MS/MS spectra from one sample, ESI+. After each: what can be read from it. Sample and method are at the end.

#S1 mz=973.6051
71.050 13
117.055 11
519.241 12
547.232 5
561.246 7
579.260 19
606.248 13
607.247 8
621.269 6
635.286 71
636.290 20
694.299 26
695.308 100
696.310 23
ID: Small ions: 117.055 C5H9O3+, 71.050 C4H7O+. No confident formula. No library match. RT = 593 s

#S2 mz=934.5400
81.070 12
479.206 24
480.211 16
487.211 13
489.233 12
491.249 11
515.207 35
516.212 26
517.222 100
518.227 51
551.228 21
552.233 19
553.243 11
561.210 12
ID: Small ions: 81.070 C6H9+. No confident formula. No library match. RT = 595 s

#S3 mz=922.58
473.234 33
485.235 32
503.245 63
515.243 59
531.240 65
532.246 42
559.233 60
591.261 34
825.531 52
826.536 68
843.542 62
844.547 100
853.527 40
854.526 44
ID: No confident formula. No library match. RT = 609 s

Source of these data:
Organism or sample type: Euphorbiaceae
Mass spectrometer: Q-Exactive Plus
Preparation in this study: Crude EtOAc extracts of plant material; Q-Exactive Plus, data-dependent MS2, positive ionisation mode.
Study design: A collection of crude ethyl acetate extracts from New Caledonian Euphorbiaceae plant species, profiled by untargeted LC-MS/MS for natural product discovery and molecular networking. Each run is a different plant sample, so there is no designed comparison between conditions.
Material: plant crude extract
Setting: New Caledonia
Method: Q-Exactive Plus, ddMS2, positive mode
Extract: ethyl acetate
Project: New Caledonian Euphorbiaceae part1
Accession: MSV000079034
